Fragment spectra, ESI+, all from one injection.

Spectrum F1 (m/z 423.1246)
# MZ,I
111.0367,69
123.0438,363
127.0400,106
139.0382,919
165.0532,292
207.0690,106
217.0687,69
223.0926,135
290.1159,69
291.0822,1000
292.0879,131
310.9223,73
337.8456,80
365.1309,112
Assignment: Mass differences fit C5H8O4 to 291.0822. Fragments with one fitting formula: 123.0438 C7H7O2+. Formula: undetermined. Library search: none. It comes off at 1.5 min.

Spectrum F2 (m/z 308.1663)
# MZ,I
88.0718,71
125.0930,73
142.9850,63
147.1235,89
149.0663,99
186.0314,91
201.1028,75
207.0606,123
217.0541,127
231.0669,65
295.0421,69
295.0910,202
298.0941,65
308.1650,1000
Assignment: Fragments with one fitting formula: 147.1235 C5H15N4O+. Formula: undetermined. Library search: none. It comes off at 2.3 min.

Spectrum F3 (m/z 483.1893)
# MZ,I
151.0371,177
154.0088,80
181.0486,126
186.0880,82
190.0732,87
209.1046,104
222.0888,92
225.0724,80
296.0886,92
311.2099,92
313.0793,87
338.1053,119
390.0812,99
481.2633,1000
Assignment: Formula: undetermined. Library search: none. It comes off at 2.6 min.

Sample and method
Organism: Homo sapiens
Acquired on: maXis
Material: feces
Data set: Danone fermentation study
Keywords: fecal, fermentation, fermented foods
